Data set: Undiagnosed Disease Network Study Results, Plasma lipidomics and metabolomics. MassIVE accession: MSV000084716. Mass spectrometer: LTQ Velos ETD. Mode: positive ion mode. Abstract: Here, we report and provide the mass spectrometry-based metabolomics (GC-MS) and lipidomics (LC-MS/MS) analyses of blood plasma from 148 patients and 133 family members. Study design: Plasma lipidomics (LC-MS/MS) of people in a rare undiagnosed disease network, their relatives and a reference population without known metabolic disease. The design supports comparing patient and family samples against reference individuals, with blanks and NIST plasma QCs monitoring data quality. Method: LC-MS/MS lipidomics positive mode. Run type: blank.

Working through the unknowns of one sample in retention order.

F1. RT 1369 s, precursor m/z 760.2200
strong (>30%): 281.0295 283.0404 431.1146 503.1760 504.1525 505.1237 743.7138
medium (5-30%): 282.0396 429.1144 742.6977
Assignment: Reads as siloxane background ion. This scan alone may not settle the call. (p = 0.93)

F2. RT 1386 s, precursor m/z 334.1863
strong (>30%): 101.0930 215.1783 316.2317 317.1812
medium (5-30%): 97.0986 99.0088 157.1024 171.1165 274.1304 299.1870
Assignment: No confident formula. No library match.

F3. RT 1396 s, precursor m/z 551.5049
strong (>30%): 95.0856 [C7H11+] 551.5059 [precursor]
medium (5-30%): 97.1013 [C7H13+] 109.1014 [C8H13+] 123.1172 [C9H15+] 137.1331 [C10H17+] 239.2379 [C16H31O+] 439.2053 495.2676
weak (<5%): 111.1171 [C8H15+]
Assignment: Ion formula C35H67O4+; adduct and structure open. Class: Glycerolipids. (p = 1.00)

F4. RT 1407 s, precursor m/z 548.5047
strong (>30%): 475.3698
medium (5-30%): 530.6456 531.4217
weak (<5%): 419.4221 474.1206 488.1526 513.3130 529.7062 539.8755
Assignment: Ion formula C35H66NO3+; adduct and structure open. This scan alone may not settle the call. Some main peaks are unassigned, so the spectrum may be mixed.

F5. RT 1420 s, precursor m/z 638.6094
strong (>30%): 283.2968 311.3203
medium (5-30%): 620.5961 [C40H78NO3+ (loss of H2O)]
weak (<5%): 311.9863 328.3367 356.4098
Assignment: Ion formula C40H80NO4+; adduct and structure open. This scan alone may not settle the call. (p = 0.95)

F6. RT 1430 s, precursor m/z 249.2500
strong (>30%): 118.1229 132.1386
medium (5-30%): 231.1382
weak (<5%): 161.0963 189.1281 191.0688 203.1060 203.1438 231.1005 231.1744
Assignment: No confident formula. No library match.

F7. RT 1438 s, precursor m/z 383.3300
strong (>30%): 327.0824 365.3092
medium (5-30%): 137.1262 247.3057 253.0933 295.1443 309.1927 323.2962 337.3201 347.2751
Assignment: Ion formula probably C27H43O+. This scan alone may not settle the call.

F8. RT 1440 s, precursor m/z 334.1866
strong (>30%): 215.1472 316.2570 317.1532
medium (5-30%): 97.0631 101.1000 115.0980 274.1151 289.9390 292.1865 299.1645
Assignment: Small ions: 115.0980 C4H11N4+. No confident formula. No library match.

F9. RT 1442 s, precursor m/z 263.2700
strong (>30%): 132.1387 [C7H18NO+ (loss of C7H17NO)]
medium (5-30%): 104.9925
Assignment: Ion formula probably C14H35N2O2+. (p = 0.74)

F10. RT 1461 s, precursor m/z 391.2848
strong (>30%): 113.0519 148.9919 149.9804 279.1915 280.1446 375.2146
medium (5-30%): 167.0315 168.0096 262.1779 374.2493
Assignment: Ion formula probably C24H39O4+. Some main peaks are unassigned, so the spectrum may be mixed.

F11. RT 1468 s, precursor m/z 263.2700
strong (>30%): 132.1386 [C7H18NO+ (loss of C7H17NO)]
medium (5-30%): 104.9923
weak (<5%): 146.1546
Assignment: Ion formula probably C14H35N2O2+. (p = 0.74)

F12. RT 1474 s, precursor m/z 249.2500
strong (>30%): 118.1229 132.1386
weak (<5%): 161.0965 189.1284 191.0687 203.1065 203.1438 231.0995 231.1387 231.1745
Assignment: No confident formula. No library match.

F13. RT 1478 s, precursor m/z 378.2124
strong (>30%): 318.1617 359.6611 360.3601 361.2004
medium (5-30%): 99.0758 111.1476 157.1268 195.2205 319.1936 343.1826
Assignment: Ion formula probably C17H32NO8+. This scan alone may not settle the call. Some main peaks are unassigned, so the spectrum may be mixed.

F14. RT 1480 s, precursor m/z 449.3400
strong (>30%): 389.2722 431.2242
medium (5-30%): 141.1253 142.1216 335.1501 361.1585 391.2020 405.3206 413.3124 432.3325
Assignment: Ion formula probably C26H45N2O4+. This scan alone may not settle the call.

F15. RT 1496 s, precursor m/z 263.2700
strong (>30%): 132.1387 [C7H18NO+ (loss of C7H17NO)]
medium (5-30%): 104.9925
Assignment: Ion formula probably C14H35N2O2+. (p = 0.74)

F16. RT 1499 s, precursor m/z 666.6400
strong (>30%): 311.2954 [C20H39O2+] 666.6416 [precursor]
medium (5-30%): 312.2989
Assignment: Ion formula probably C42H84NO4+. (p = 0.64).
Ranked candidates for C42H84NO4 [M]+: 0.30 dimethylbis[2-(octadecanoyloxy)ethyl]azanium, CCCCCCCCCCCCCCCCCC(=O)OCC[N+](C)(C)CCOC(=O)CCCCCCCCCCCCCCCCC | 0.70 something else

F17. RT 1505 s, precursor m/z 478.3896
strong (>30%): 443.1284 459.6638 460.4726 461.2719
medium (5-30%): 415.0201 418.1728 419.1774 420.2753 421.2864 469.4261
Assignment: Ion formula probably C29H52NO4+. This scan alone may not settle the call.

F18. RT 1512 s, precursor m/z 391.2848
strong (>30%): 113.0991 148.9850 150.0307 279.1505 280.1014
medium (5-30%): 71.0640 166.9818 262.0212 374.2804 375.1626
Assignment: Ion formula probably C24H39O4+. Some main peaks are unassigned, so the spectrum may be mixed.

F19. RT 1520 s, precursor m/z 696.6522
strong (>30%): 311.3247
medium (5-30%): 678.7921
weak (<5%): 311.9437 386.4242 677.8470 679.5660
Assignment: Ion formula probably C43H86NO5+. Some main peaks are unassigned, so the spectrum may be mixed.

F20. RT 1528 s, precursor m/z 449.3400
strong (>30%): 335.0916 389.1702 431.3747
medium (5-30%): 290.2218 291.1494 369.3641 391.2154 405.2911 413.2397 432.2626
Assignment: Ion formula probably C26H45N2O4+. This scan alone may not settle the call.

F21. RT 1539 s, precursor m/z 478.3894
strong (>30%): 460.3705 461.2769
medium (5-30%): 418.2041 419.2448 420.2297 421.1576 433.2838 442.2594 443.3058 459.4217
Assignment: Ion formula probably C29H52NO4+. This scan alone may not settle the call. Some main peaks are unassigned, so the spectrum may be mixed.

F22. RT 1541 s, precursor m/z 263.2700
strong (>30%): 132.1386 [C7H18NO+ (loss of C7H17NO)]
weak (<5%): 104.9925 146.1543
Assignment: Ion formula probably C14H35N2O2+. (p = 0.74)

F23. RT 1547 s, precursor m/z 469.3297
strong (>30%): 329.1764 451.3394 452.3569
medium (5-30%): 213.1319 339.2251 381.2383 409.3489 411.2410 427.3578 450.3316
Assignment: Ion formula probably C28H46NaO4+. Another ion of the same compound would help confirm this.

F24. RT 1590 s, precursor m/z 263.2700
strong (>30%): 132.1386 [C7H18NO+ (loss of C7H17NO)]
Assignment: Ion formula probably C14H35N2O2+. (p = 0.74)

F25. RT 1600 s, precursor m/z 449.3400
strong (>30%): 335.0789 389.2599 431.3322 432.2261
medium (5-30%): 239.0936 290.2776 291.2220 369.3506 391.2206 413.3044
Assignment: Ion formula probably C26H45N2O4+. This scan alone may not settle the call.

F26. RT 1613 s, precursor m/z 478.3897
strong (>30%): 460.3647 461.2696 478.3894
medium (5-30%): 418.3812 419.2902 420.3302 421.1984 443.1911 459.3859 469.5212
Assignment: Ion formula probably C29H52NO4+. This scan alone may not settle the call.

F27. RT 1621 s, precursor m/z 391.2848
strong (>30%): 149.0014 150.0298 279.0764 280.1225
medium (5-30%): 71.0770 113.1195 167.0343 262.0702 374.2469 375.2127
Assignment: Ion formula probably C24H39O4+. Some main peaks are unassigned, so the spectrum may be mixed.

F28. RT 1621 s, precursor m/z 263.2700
strong (>30%): 132.1386 [C7H18NO+ (loss of C7H17NO)]
Assignment: Ion formula probably C14H35N2O2+. (p = 0.74)

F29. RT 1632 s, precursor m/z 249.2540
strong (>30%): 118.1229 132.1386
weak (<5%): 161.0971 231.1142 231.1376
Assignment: Small ions: 132.1386 C7H18NO+, 118.1229 C6H16NO+. No confident formula. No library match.

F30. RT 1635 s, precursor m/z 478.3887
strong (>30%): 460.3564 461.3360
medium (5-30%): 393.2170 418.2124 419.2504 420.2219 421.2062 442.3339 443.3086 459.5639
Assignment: Ion formula probably C29H52NO4+. This scan alone may not settle the call.
